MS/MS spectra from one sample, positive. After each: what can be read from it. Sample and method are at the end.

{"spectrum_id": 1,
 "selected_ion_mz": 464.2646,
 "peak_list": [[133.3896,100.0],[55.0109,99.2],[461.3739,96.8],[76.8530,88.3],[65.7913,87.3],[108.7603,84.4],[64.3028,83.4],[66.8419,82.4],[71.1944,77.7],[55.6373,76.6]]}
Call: Ion formula probably C25H38NO7+. Another ion of the same compound would help confirm this. Some main peaks are unassigned, so the spectrum may be mixed. Observed at 16.3 min. Collision energy 23.

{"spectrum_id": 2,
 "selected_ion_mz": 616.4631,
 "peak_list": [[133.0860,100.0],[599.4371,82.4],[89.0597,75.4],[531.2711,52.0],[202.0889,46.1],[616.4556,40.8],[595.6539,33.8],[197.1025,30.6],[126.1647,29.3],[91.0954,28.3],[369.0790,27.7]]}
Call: Ion formula probably C30H66NO11+. Confidence 0.63. The spectrum may be mixed. Observed at 16.5 min. Collision energy 23.
Chance of each structure for C30H62O11 [M+NH4]+: 20% CCCCCCCCCCOCCOCCOCCOCCOCCOCCOCCOCCOCCOCCO; 80% not listed
Peaks: 89.0597 C4H9O2+; 133.0860 C6H13O3+; 197.1025 C7H17O6+; 599.4371 C30H63O11+ loss of NH3; 616.4556 C30H66NO11+ (precursor)

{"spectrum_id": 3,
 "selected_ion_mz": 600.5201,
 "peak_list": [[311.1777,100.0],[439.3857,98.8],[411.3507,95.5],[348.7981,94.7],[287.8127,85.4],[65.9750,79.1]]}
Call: Ion formula probably C35H70NO6+. Observed at 17.5 min. Collision energy 23.

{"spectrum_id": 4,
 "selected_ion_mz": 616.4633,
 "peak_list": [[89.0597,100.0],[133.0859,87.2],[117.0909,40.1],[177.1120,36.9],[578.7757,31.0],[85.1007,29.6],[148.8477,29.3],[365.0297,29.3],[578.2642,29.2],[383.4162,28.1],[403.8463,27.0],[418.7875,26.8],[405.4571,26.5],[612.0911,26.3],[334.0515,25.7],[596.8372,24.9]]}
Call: [M+NH4]+ of C30H62O11; a weak lead is CCCCCCCCCCOCCOCCOCCOCCOCCOCCOCCOCCOCCOCCO or something close to it. The spectrum may be mixed. Observed at 17.6 min. Collision energy 23.

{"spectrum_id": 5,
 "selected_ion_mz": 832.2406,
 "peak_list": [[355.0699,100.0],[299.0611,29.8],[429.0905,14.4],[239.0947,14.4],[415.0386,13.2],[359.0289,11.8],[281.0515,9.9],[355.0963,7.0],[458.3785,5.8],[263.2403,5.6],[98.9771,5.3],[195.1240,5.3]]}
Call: Reads as siloxane background ion. Confidence 0.95. Observed at 17.6 min. Collision energy 23.

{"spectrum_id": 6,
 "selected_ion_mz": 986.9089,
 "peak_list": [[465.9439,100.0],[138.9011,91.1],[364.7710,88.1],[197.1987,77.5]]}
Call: Ion formula probably C63H120NO6+. This scan alone may not settle the call. Some main peaks are unassigned, so the spectrum may be mixed. Observed at 17.7 min. Collision energy 23.

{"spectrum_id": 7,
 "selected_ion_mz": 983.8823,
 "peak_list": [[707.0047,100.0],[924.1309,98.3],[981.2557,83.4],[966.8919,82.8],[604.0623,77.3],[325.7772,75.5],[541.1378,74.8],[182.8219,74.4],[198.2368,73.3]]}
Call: Ion formula probably C63H116NO6+. What was isolated is the M+1 isotope of that ion. Observed at 17.7 min. Collision energy 23.

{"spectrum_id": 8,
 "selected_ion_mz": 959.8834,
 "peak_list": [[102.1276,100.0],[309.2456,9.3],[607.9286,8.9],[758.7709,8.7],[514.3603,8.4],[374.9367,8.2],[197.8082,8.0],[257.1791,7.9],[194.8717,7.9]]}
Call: Ion formula probably C61H116NO6+. What was isolated is the M+1 isotope of that ion. Confidence 0.84. Observed at 17.8 min. Collision energy 23.

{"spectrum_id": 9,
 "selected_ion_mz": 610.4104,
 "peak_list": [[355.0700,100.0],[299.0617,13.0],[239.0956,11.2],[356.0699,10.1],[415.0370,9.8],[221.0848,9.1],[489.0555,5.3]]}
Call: Reads as siloxane background ion. Confidence 0.95. The spectrum may be mixed. Observed at 18.3 min. Collision energy 23.

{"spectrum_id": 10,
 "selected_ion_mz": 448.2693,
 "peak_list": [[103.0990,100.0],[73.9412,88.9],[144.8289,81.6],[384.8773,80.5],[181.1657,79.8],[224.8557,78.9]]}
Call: Ion formula probably C25H38NO6+. This scan alone may not settle the call. Observed at 18.7 min. Collision energy 23.

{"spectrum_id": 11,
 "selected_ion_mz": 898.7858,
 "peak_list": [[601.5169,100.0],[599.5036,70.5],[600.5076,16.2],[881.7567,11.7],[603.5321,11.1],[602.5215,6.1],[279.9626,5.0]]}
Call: The ion is C57H104NO6+. Observed at 18.8 min. Collision energy 23.

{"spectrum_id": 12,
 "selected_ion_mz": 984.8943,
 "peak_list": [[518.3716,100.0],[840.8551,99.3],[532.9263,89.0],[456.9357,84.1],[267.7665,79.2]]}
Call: Ion formula probably C63H118NO6+. Some main peaks are unassigned, so the spectrum may be mixed. Observed at 19.2 min. Collision energy 23.

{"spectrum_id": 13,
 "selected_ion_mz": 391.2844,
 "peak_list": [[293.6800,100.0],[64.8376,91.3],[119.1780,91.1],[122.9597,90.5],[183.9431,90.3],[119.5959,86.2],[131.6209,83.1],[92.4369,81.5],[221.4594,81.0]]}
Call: Ion formula probably C24H39O4+. Some main peaks are unassigned, so the spectrum may be mixed. Observed at 19.4 min. Collision energy 23.

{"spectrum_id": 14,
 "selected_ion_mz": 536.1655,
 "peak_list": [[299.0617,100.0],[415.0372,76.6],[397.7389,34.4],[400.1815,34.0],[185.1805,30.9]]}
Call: Reads as siloxane background ion. This scan alone may not settle the call. Confidence 0.93. Observed at 19.7 min. Collision energy 23.

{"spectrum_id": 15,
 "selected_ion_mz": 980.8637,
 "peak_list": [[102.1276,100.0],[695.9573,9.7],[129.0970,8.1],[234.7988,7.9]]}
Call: Ion formula probably C63H114NO6+. Confidence 0.85. Observed at 20.0 min. Collision energy 23.

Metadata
Organism or sample type: Homo sapiens
Instrument: Thermo Orbitrap Exploris 240
Run details: treatment: HCMV infection (TB40/E-GFP); material: cultured fibroblast cells; time: 24 hours post infection; strain: HFF-hTERT fibroblasts; sample source: Primary human fibroblast cells (HFF)
Data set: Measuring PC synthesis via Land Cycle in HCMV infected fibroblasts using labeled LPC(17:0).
